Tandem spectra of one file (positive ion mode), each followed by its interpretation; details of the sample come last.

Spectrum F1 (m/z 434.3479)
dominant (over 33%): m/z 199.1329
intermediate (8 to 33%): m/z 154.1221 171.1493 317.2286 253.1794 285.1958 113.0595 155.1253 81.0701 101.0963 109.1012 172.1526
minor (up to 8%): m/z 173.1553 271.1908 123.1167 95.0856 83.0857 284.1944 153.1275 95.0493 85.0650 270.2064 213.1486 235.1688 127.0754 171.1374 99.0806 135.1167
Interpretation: Ion formula probably C23H48NO6+. A better scan would help confirm this. Observed at 662 s.
Fragment ions: m/z 81.0701 C6H9+; m/z 83.0857 C6H11+; m/z 85.0650 C5H9O+; m/z 95.0493 C6H7O+; m/z 95.0856 C7H11+; m/z 101.0963 C6H13O+; m/z 109.1012 C8H13+; m/z 113.0595 C6H9O2+; m/z 123.1167 C9H15+; m/z 127.0754 C7H11O2+; m/z 153.1275 C10H17O+; m/z 154.1221 C9H16NO+; m/z 199.1329 C11H19O3+; m/z 213.1486 C12H21O3+; m/z 235.1688 C15H23O2+ loss of C8H25NO4

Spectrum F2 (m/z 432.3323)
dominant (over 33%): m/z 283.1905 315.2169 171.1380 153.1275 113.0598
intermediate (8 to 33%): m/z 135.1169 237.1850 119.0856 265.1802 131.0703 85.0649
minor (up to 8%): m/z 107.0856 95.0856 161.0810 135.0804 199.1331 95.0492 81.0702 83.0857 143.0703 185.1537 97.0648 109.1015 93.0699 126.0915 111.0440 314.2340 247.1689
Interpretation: Ion C23H46NO6+, likely [M+NH4]+ of C23H42O6; structure open. Observed at 663 s.
Fragment ions: m/z 81.0702 C6H9+; m/z 83.0857 C6H11+; m/z 85.0649 C5H9O+; m/z 93.0699 C7H9+; m/z 95.0492 C6H7O+; m/z 95.0856 C7H11+; m/z 97.0648 C6H9O+; m/z 107.0856 C8H11+; m/z 109.1015 C8H13+; m/z 113.0598 C6H9O2+; m/z 119.0856 C9H11+; m/z 131.0703 C6H11O3+; m/z 135.0804 C9H11O+; m/z 135.1169 C10H15+; m/z 143.0703 C7H11O3+; m/z 153.1275 C10H17O+; m/z 161.0810 C7H13O4+; m/z 171.1380 C10H19O2+; m/z 185.1537 C11H21O2+; m/z 199.1331 C11H19O3+; m/z 237.1850 C15H25O2+ loss of C8H21NO4; m/z 315.2169 C17H31O5+ loss of C6H15NO

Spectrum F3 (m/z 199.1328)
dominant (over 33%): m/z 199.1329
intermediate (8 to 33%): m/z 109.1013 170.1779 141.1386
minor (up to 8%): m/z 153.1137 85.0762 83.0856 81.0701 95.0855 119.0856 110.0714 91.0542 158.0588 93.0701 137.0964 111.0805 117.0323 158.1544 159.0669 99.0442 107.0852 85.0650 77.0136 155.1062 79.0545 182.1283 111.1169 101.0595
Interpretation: Ion formula probably C11H19O3+. Possibly formed in the source. Observed at 664 s.

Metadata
Source given for the study: environmental samples
Mass spectrometer: Q Exactive
Study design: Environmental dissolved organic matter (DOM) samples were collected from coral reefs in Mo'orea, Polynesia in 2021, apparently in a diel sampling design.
Setting: coral reef
Material: reef water dissolved organic matter
Title: Moorea2021 Diel PearlJam Recharge
Keywords: Coral reefs, DOM
